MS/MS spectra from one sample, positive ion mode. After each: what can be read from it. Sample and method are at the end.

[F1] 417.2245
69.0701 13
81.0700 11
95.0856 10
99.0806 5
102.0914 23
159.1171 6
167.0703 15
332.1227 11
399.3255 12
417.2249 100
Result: Ion formula probably C22H34NaO6+. Confidence 0.55. It comes off at 248 s.
Peaks: 69.0701 C5H9+; 81.0700 C6H9+; 95.0856 C7H11+; 99.0806 C6H11O+; 159.1171 C12H15+; 167.0703 C9H11O3+; 332.1227 C16H21NaO6+•; 417.2249 C22H34NaO6+ (precursor)

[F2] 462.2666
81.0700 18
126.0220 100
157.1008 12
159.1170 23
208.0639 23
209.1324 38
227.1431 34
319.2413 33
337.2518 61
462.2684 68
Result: Ion formula probably C26H40NO4S+. Confidence 0.64. It comes off at 246 s.
Peaks: 81.0700 C6H9+; 126.0220 C2H8NO3S+; 157.1008 C12H13+; 159.1170 C12H15+; 208.0639 C7H14NO4S+; 209.1324 C16H17+; 227.1431 C16H19O+; 319.2413 C24H31+; 337.2518 C24H33O+; 462.2684 C26H40NO4S+ (precursor)

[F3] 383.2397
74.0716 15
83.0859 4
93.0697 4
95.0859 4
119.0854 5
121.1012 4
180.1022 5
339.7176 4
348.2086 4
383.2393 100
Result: Low-mass fragments fit 121.1012 C9H13+, 119.0854 C9H11+, 95.0859 C7H11+, 93.0697 C7H9+, 83.0859 C6H11+, 74.0716 C2H8N3+. Formula candidates: C17H31N6O4+ (67% of fragment height). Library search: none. It comes off at 241 s.

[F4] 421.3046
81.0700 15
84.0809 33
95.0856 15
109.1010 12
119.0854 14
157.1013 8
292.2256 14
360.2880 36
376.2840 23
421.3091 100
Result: Losses from the precursor: CH3NO to 376.2840. Low-mass fragments fit 157.1013 C12H13+, 119.0854 C9H11+, 109.1010 C8H13+, 95.0856 C7H11+, 84.0809 C5H10N+, 81.0700 C6H9+. Often a marker: 84.0809 (lysine or pipecolate immonium); isomers are possible. No formula scored well. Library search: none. It comes off at 250 s.

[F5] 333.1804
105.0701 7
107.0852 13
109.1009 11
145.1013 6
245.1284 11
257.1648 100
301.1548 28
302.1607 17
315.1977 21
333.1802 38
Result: Likely formula C18H24N2O4 ([M+H]+, ion C18H25N2O4+). Confidence 0.71. It comes off at 234 s.
Peaks: 105.0701 C8H9+; 107.0852 C8H11+; 109.1009 C8H13+; 145.1013 C11H13+; 245.1284 C14H17N2O2+; 257.1648 C16H21N2O+; 301.1548 C17H21N2O3+; 333.1802 C18H25N2O4+ (precursor)

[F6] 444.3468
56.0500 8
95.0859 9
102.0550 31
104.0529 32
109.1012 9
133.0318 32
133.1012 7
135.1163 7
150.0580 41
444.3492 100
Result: Ion formula probably C28H46NO3+. This scan alone may not settle the call. It comes off at 235 s.

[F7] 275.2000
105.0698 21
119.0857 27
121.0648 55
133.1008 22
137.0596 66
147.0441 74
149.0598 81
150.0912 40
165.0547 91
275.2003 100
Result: Ion formula C18H27O2+; adduct and structure open. Confidence 0.99. It comes off at 239 s.
Peaks: 105.0698 C8H9+; 119.0857 C9H11+; 121.0648 C8H9O+; 133.1008 C10H13+; 137.0596 C8H9O2+; 147.0441 C9H7O2+; 149.0598 C9H9O2+; 275.2003 C18H27O2+ (precursor)

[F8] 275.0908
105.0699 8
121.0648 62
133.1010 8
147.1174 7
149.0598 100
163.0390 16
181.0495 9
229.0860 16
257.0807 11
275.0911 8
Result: Tentatively 5'-Hydroxy-O-desmethylangolensin, CC(C(=O)c1cc(O)c(O)cc1O)c1ccc(O)cc1 or a related isomer (C15H14O5, [M+H]+). Class: Stilbenes. Confidence 0.51. It comes off at 237 s.
Ranked candidates for C15H14O5 [M+H]+: 6'-Hydroxy-O-desmethylangolensin, CC(C(=O)c1c(O)cc(O)cc1O)c1ccc(O)cc1 27%; 3'-Hydroxy-O-desmethylangolensin, CC(C(=O)c1ccc(O)c(O)c1O)c1ccc(O)cc1 17%; 5'-Hydroxy-O-desmethylangolensin, CC(C(=O)c1cc(O)c(O)cc1O)c1ccc(O)cc1 14%; 2,5-dihydroxy-4-[1-(4-hydroxyphenyl)ethyl]benzoic acid, CC(c1ccc(O)cc1)c1cc(O)c(C(=O)O)cc1O 4%; none of these 38%
Peaks: 105.0699 C8H9+; 121.0648 C8H9O+; 149.0598 C9H9O2+; 163.0390 C9H7O3+; 181.0495 C9H9O4+; 229.0860 C14H13O3+; 257.0807 C15H13O4+; 275.0911 C15H15O5+ (precursor)

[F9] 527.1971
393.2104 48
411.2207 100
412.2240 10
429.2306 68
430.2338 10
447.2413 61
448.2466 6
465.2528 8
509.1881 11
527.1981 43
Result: Losses from the precursor: H2O to 509.1881, SO3 to 447.2413. No formula scored well. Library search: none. It comes off at 253 s.

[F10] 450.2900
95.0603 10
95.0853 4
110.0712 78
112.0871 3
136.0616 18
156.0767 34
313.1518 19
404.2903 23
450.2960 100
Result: Low-mass fragments fit 156.0767 C6H10N3O2+, 136.0616 C5H6N5+, 110.0712 C5H8N3+, 95.0603 C5H7N2+. Often a marker: 136.0616 (protonated adenine), 110.0712 (histidine immonium); isomers are possible. No formula scored well. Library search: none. It comes off at 234 s.

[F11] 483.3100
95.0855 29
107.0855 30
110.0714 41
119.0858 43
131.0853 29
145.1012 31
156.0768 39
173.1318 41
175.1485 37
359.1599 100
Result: Low-mass fragments fit 173.1318 C13H17+, 156.0768 C6H10N3O2+, 145.1012 C11H13+, 131.0853 C10H11+, 119.0858 C9H11+, 110.0714 C5H8N3+, 107.0855 C8H11+, 95.0855 C7H11+. Often a marker: 110.0714 (histidine immonium); isomers are possible. No formula scored well. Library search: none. It comes off at 244 s.

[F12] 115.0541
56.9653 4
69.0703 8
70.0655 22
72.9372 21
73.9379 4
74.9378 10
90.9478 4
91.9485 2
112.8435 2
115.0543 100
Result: No formula scored well. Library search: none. It comes off at 241 s.

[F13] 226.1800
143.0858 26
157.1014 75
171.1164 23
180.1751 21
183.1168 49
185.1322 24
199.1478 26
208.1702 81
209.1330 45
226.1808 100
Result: Ion formula probably C13H24NO2+. It comes off at 261 s.

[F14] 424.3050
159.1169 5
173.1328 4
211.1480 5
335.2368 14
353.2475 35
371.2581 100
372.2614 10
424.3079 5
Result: [M+NH4]+ of C24H38O5; probably 3-Dehydrocholic acid, CC(CCC(=O)O)C1CCC2C3C(O)CC4CC(=O)CCC4(C)C3CC(O)C12C or a near isomer. Class: Steroids and steroid derivatives. Confidence 0.88. It comes off at 251 s.
Ranked candidates for C24H38O5 [M+NH4]+: 3-Dehydrocholic acid, CC(CCC(=O)O)C1CCC2C3C(O)CC4CC(=O)CCC4(C)C3CC(O)C12C 39%; none of these 61%
Peaks: 159.1169 C12H15+; 173.1328 C13H17+; 211.1480 C16H19+; 335.2368 C24H31O+; 353.2475 C24H33O2+; 371.2581 C24H35O3+; 424.3079 C24H42NO5+ (precursor)

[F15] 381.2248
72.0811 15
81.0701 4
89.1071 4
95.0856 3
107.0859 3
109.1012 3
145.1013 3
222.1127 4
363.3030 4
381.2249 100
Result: Low-mass fragments fit 145.1013 C11H13+, 109.1012 C8H13+, 107.0859 C8H11+, 95.0856 C7H11+, 89.1071 C4H13N2+, 81.0701 C6H9+, 72.0811 C4H10N+. No formula scored well. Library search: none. It comes off at 249 s.

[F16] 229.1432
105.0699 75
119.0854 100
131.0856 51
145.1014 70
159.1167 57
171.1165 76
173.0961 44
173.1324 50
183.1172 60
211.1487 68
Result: No formula scored well. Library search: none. It comes off at 244 s.

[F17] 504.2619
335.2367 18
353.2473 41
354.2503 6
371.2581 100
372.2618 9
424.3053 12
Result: Likely formula C24H38O8S ([M+NH4]+, ion C24H42NO8S+). It comes off at 249 s.

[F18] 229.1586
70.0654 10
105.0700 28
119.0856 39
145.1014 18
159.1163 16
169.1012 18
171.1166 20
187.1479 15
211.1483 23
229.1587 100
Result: Losses from the precursor: H2O to 211.1483, C2H2O to 187.1479. Low-mass fragments fit 171.1166 C13H15+, 169.1012 C13H13+, 159.1163 C12H15+, 145.1014 C11H13+, 119.0856 C9H11+, 105.0700 C8H9+. No formula scored well. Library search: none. It comes off at 245 s.

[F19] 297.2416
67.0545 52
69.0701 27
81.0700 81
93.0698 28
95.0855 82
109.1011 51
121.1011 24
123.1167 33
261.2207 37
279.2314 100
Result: A weak lead: FA 18:1;O2, C18H34O4, [M+H-H2O]+. Confidence 0.55. It comes off at 262 s.
Peaks: 67.0545 C5H7+; 69.0701 C5H9+; 81.0700 C6H9+; 93.0698 C7H9+; 95.0855 C7H11+; 109.1011 C8H13+; 121.1011 C9H13+; 123.1167 C9H15+; 261.2207 C18H29O+; 279.2314 C18H31O2+

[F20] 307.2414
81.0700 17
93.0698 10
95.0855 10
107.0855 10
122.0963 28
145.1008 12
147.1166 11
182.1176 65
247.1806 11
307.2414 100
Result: Ion formula probably C23H31+. Possibly formed in the source. Confidence 0.90. It comes off at 244 s.
Peaks: 81.0700 C6H9+; 93.0698 C7H9+; 95.0855 C7H11+; 107.0855 C8H11+; 145.1008 C11H13+; 147.1166 C11H15+; 307.2414 C23H31+ (precursor)

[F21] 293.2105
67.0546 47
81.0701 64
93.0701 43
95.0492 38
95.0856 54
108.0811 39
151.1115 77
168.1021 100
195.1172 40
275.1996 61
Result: Losses from the precursor: H2O to 275.1996. Low-mass fragments fit 151.1115 C10H15O+, 95.0856 C7H11+, 95.0492 C6H7O+, 93.0701 C7H9+, 81.0701 C6H9+, 67.0546 C5H7+. No formula scored well. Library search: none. It comes off at 250 s.

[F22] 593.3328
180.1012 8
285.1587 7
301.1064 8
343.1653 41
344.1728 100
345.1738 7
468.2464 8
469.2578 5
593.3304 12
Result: Likely formula C33H44N4O6 ([M+H]+, ion C33H45N4O6+). Class: Tetrapyrroles and derivatives. Confidence 0.73. It comes off at 255 s.
Ranked candidates for C33H44N4O6 [M+H]+: CCC1=C(C)C(Cc2[nH]c(C=C3N=C(CC4NC(=O)C(C)C4CC)C(C)=C3CCC(=O)O)c(CCC(=O)O)c2C)NC1=O (in silico) 16%; none of these 84%
Peaks: 180.1012 C10H14NO2+; 285.1587 C17H21N2O2+; 301.1064 C17H17O5+; 343.1653 C19H23N2O4+; 344.1728 C19H24N2O4+•; 469.2578 C28H37O6+; 593.3304 C33H45N4O6+ (precursor)

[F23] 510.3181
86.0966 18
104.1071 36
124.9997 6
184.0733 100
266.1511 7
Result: A weak lead: LPC 16:1;O, C24H48NO8P, [M+H]+. Confidence 0.94. It comes off at 248 s.
Peaks: 86.0966 C5H12N+; 104.1071 C5H14NO+; 124.9997 C2H6O4P+; 184.0733 C5H15NO4P+; 266.1511 C11H25NO4P+

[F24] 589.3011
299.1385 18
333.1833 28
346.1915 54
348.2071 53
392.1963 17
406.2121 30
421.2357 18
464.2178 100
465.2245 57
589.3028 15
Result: Likely formula C33H40N4O6 ([M+H]+, ion C33H41N4O6+). Class: Tetrapyrroles and derivatives. Confidence 0.84. It comes off at 261 s.
Ranked candidates for C33H40N4O6 [M+H]+: CC=C1C(=CC2=NC(=Cc3[nH]c(CC4NC(=O)C(CC)=C4C)c(C)c3CCC(=O)O)C(CCC(=O)O)=C2C)NC(=O)C1C (in silico) 10%; none of these 90%
Peaks: 299.1385 C17H19N2O3+; 333.1833 C21H23N3O+•; 346.1915 C22H24N3O+; 348.2071 C22H26N3O+; 392.1963 C23H26N3O3+; 406.2121 C24H28N3O3+; 464.2178 C26H30N3O5+; 465.2245 C26H31N3O5+•; 589.3028 C33H41N4O6+ (precursor)

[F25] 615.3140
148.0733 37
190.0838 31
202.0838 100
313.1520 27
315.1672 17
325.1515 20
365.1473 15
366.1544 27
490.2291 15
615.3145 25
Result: [M+Na]+ of C33H44N4O6; best candidate, uncertain: Urobilinogen, CCC1=C(C)C(Cc2[nH]c(Cc3[nH]c(CC4NC(=O)C(C)=C4CC)c(C)c3CCC(=O)O)c(CCC(=O)O)c2C)NC1=O. Class: Tetrapyrroles and derivatives. Confidence 0.64. It comes off at 230 s.
Ranked candidates for C33H44N4O6 [M+Na]+: Urobilinogen, CCC1=C(C)C(Cc2[nH]c(Cc3[nH]c(CC4NC(=O)C(C)=C4CC)c(C)c3CCC(=O)O)c(CCC(=O)O)c2C)NC1=O 64%; CCC1=C(C)C(Cc2[nH]c(Cc3[nH]c(CC4NC(=O)C(CC)=C4C)c(C)c3CCC(=O)O)c(CCC(=O)O)c2C)NC1=O 4%; none of these 32%
Peaks: 148.0733 C7H11NNaO+; 190.0838 C9H13NNaO2+; 202.0838 C10H13NNaO2+; 313.1520 C16H22N2NaO3+; 365.1473 C19H22N2NaO4+; 615.3145 C33H44N4NaO6+ (precursor)

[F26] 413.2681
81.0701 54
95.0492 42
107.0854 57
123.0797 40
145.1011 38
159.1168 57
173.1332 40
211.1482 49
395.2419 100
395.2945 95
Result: Ion formula probably C26H37O4+. Confidence 0.86. It comes off at 239 s.
Peaks: 81.0701 C6H9+; 95.0492 C6H7O+; 107.0854 C8H11+; 123.0797 C8H11O+; 145.1011 C11H13+; 159.1168 C12H15+; 173.1332 C13H17+; 211.1482 C16H19+

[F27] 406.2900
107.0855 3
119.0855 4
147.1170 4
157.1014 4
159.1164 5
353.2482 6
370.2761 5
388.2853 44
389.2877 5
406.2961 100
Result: Low-mass fragments fit 159.1164 C12H15+, 157.1014 C12H13+, 147.1170 C11H15+, 119.0855 C9H11+, 107.0855 C8H11+. No formula scored well. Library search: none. It comes off at 230 s.

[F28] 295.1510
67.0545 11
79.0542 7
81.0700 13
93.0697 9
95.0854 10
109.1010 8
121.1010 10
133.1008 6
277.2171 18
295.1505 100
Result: Ion formula probably C14H24NaO5+. Confidence 0.52. It comes off at 243 s.
Peaks: 67.0545 C5H7+; 79.0542 C6H7+; 81.0700 C6H9+; 93.0697 C7H9+; 95.0854 C7H11+; 109.1010 C8H13+; 121.1010 C9H13+; 133.1008 C10H13+; 295.1505 C14H24NaO5+ (precursor)

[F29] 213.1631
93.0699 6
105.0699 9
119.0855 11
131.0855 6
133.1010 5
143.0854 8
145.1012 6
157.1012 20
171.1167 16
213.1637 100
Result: Losses from the precursor: C3H6 to 171.1167, C4H8 to 157.1012, C5H8 to 145.1012. Low-mass fragments fit 171.1167 C13H15+, 157.1012 C12H13+, 145.1012 C11H13+, 143.0854 C11H11+, 133.1010 C10H13+, 131.0855 C10H11+, 119.0855 C9H11+, 105.0699 C8H9+, 93.0699 C7H9+. No formula scored well. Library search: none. It comes off at 252 s.

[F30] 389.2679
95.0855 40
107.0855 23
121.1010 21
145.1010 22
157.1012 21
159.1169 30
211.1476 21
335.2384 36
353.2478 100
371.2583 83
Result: [M+H-2H2O]+ of C24H40O6; probably CC(CCC(=O)O)C1CCC2C3C(O)C(O)C4CC(O)CCC4(C)C3CC(O)C12C or a near isomer. Class: Steroids and steroid derivatives. Confidence 0.83. It comes off at 257 s.
Ranked candidates: 3beta,7alpha,12alpha-Trihydroxychol-5-en-24-oic Acid, CC(CCC(=O)O)C1CCC2C3C(O)C=C4CC(O)CCC4(C)C3CC(O)C12C as [M+H-H2O]+ 11%; CC(CCC(=O)O)C1CCC2C3C(O)C(O)C4CC(O)CCC4(C)C3CC(O)C12C as [M+H-2H2O]+ 5%; CC(CCC(=O)O)C1CCC2C3C(=O)C(O)C4CC(O)CCC4(C)C3CCC12C as [M+H-H2O]+ 4%; none of these 80%
Peaks: 95.0855 C7H11+; 107.0855 C8H11+; 121.1010 C9H13+; 145.1010 C11H13+; 157.1012 C12H13+; 159.1169 C12H15+; 211.1476 C16H19+; 353.2478 C24H33O2+; 371.2583 C24H35O3+

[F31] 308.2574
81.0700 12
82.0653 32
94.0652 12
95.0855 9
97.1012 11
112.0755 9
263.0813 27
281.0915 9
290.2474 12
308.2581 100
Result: Ion formula probably C19H34NO2+. This scan alone may not settle the call. Confidence 0.82. It comes off at 232 s.
Ranked candidates for C19H33NO2 [M+H]+: CCC=C(C)C(O)CC(C)C=C1CN2CCCC2C(C)(O)C1 12%; 3-methyl-4-tridecyl-1H-pyrrole-2-carboxylic acid, CCCCCCCCCCCCCc1c[nH]c(C(=O)O)c1C 6%; COC(C(C)C(C)C(O)C1=CCC(C)C=C1)C1CCCN1C 5%; none of these 77%
Peaks: 81.0700 C6H9+; 82.0653 C5H8N+; 94.0652 C6H8N+; 95.0855 C7H11+; 97.1012 C7H13+; 112.0755 C6H10NO+; 290.2474 C19H32NO+; 308.2581 C19H34NO2+ (precursor)

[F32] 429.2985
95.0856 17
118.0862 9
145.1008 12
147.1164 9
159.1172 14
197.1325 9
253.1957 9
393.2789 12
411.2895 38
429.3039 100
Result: Losses from the precursor: H2O to 411.2895, 2 H2O to 393.2789. Low-mass fragments fit 159.1172 C12H15+, 147.1164 C11H15+, 145.1008 C11H13+, 118.0862 C5H12NO2+, 95.0856 C7H11+. No formula scored well. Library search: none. It comes off at 257 s.

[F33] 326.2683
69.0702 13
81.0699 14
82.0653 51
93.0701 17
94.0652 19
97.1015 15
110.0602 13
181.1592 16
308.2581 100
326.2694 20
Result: A weak lead: SPB 19:3;O3, C19H35NO3, [M+H]+. Confidence 0.74. It comes off at 233 s.
Peaks: 69.0702 C5H9+; 81.0699 C6H9+; 82.0653 C5H8N+; 93.0701 C7H9+; 94.0652 C6H8N+; 97.1015 C7H13+; 110.0602 C6H8NO+; 181.1592 C12H21O+; 308.2581 C19H34NO2+; 326.2694 C19H36NO3+ (precursor)

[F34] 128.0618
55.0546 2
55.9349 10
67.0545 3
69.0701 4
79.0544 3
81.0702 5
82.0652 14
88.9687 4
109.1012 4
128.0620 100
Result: Reads as inorganic or metal-containing ion. This scan alone may not settle the call. Confidence 0.77. It comes off at 233 s.

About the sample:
Source: Mus musculus
Instrument: Q Exactive
Sample: social defeat: SHC; setting: chronic disruption of rhythms; material: feces; latitude and longitude as deposited: 40.10 N, 107.25 W; time: day 48; strain: C57BL/6N; method: C18 reverse phase, positive mode, Q Exactive; treatment: vehicle (borate-buffered saline)
Project: ONR Primary - Stool
Tags: GNPS, stool, sleep, metabolomics
